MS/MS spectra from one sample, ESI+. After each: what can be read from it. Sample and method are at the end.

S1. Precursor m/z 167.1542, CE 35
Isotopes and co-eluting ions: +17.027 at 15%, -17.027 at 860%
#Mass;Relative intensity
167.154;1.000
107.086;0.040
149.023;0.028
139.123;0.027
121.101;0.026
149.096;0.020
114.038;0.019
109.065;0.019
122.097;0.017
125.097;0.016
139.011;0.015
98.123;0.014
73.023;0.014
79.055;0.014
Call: The ion is C10H19N2+. Retention time: 4.2 min.

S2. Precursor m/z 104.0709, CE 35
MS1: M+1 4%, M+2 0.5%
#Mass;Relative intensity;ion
86.061;1.000;C4H8NO+ (loss of H2O)
104.071;0.890;C4H10NO2+ (precursor)
57.034;0.286;C3H5O+ (loss of CH5NO)
58.066;0.117;C3H8N+ (loss of CH2O2)
72.891;0.066;
62.930;0.053;
87.041;0.051;
57.033;0.048;C3H5O+ (loss of CH5NO)
71.043;0.048;
62.920;0.046;
75.988;0.045;
Call: Likely 3-aminoisobutanoic acid, CC(CN)C(=O)O (C4H9NO2, [M+H]+). Retention time: 4.2 min.
Chance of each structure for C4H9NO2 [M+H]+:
3-aminoisobutanoic acid, CC(CN)C(=O)O 0.76
none of these 0.24

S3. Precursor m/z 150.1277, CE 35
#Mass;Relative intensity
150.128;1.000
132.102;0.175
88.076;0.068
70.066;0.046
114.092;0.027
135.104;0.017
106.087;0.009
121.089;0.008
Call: The ion is C10H16N+. The spectrum may be mixed. Retention time: 4.3 min.

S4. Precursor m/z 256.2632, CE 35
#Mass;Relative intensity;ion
256.263;1.000;C16H34NO+ (precursor)
218.971;0.097;
88.076;0.091;C4H10NO+
57.071;0.059;C4H9+
212.033;0.051;
102.092;0.047;C5H12NO+
74.061;0.032;C3H8NO+
69.070;0.030;C5H9+
76.093;0.030;
185.045;0.028;
104.053;0.027;
67.055;0.026;C5H7+
86.061;0.025;C4H8NO+
53.898;0.022;
Call: The ion is C16H34NO+. The spectrum may be mixed. Retention time: 4.3 min.

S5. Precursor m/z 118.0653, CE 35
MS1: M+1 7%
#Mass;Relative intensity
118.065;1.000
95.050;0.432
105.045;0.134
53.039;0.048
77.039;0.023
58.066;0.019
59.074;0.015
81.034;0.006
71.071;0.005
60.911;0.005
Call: Ion formula probably C8H8N+. Retention time: 4.3 min.

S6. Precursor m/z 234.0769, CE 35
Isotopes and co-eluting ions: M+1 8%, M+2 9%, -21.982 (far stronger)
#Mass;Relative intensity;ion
234.077;1.000;C7H17NNaO4S+ (precursor)
144.993;0.715;C3H6NaO3S+ (loss of C4H11NO)
112.074;0.176;C4H11NNaO+
178.123;0.095;
217.013;0.058;
186.019;0.030;
218.154;0.027;
187.883;0.026;
163.003;0.023;
57.071;0.022;
210.899;0.016;
229.067;0.014;
145.936;0.013;
78.879;0.013;
Call: Tentatively C[N+](C)(CCO)CCCS(=O)(=O)[O-] (C7H17NO4S, [M+Na]+). Likely class: Organic sulfonic acids and derivatives. Retention time: 4.3 min.
Chance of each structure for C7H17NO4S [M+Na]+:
C[N+](C)(CCO)CCCS(=O)(=O)[O-] 0.54
none of these 0.46

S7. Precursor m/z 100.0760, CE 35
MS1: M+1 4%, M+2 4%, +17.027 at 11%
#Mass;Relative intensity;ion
100.076;1.000;C5H10NO+ (precursor)
72.045;0.062;C3H6NO+ (loss of C2H4)
58.029;0.025;C2H4NO+ (loss of C3H6)
83.086;0.024;
69.034;0.024;C4H5O+ (loss of CH5N)
82.066;0.020;C5H8N+ (loss of H2O)
55.055;0.012;C4H7+ (loss of CH3NO)
83.050;0.011;C5H7O+ (loss of NH3)
57.071;0.011;C4H9+ (loss of HNCO)
98.060;0.009;
55.019;0.007;C3H3O+ (loss of C2H7N)
60.027;0.005;
Call: C5H10NO+; most likely C5H9NO as [M+H]+. No structure assigned. Retention time: 4.4 min.
Chance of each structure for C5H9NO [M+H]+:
Butyl isocyanate, CCCCN=C=O 0.16
4-ethylazetidin-2-one, CCC1CC(=O)N1 0.07
none of these 0.77

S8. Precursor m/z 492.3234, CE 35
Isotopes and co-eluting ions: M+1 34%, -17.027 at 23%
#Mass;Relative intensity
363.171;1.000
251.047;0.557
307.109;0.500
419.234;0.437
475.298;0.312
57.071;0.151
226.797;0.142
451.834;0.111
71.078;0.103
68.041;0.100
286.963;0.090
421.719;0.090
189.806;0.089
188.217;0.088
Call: C28H47NO4P+; most likely C28H43O4P as [M+NH4]+. No structure assigned. Retention time: 4.4 min.

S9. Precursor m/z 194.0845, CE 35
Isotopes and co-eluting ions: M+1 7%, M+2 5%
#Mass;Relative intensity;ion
194.085;1.000;C7H16NO3S+ (precursor)
72.081;0.657;C4H10N+
123.011;0.227;C3H7O3S+ (loss of C4H9N)
147.080;0.153;
135.044;0.138;
71.074;0.073;
141.022;0.044;
167.056;0.038;
58.066;0.034;C3H8N+
59.050;0.020;
70.066;0.017;
56.050;0.013;
166.086;0.012;
148.112;0.011;
Call: Ion formula probably C7H16NO3S+. Retention time: 4.4 min.

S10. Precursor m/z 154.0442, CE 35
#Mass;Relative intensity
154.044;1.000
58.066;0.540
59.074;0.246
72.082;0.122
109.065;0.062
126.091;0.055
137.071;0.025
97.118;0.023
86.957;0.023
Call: Low-mass fragments fit 109.065 C7H9O+. The spectrum may be mixed. Retention time: 4.4 min.

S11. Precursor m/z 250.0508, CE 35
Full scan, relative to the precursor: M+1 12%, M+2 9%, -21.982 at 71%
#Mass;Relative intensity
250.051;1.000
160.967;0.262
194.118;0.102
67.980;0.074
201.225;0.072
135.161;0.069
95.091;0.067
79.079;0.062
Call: The ion is C7H17KNO4S+. Another ion of the same compound would help confirm this. Retention time: 4.4 min.

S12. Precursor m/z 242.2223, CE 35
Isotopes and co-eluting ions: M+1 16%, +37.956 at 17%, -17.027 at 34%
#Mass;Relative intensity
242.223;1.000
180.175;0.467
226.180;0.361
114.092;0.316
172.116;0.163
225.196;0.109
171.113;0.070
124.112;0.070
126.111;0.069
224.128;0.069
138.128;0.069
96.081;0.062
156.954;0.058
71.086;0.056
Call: Losses from the precursor: NH3 to 225.196. Low-mass fragments fit 138.128 C9H16N+, 124.112 C8H14N+, 114.092 C6H12NO+, 96.081 C6H10N+, 71.086 C5H11+. Retention time: 4.4 min.

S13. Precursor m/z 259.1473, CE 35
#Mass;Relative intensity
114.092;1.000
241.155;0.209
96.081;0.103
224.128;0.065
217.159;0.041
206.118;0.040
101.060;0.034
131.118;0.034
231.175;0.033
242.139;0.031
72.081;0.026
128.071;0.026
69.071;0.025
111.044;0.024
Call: Low-mass fragments fit 114.092 C6H12NO+, 96.081 C6H10N+. Tentative formulas, best first: C12H23N2O2S+ (55% of fragment height). The spectrum may be mixed. Retention time: 4.5 min.

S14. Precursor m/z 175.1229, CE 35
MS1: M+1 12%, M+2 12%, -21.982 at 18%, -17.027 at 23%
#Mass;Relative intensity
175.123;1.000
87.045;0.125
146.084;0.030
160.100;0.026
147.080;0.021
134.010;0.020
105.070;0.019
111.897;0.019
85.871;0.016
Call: Ion formula probably C11H15N2+. A better scan would help confirm this. Retention time: 4.5 min.

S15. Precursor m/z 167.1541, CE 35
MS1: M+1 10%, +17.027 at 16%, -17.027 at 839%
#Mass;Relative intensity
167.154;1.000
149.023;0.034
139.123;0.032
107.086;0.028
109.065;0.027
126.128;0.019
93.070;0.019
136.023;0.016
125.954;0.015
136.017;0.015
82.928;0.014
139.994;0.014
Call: Ion formula probably C10H19N2+. Retention time: 4.6 min.

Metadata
Acquired on: Q Exactive
Sample metadata: method: HILIC positive mode DDA; dose: 90 nM; treatment: 13C7,15N-labelled homarine; material: marine particulate matter on filter; latitude and longitude as deposited: 48.15 N, 123.01 W; time: 0 hours; setting: Puget Sound seawater, 8 m depth, summer
Data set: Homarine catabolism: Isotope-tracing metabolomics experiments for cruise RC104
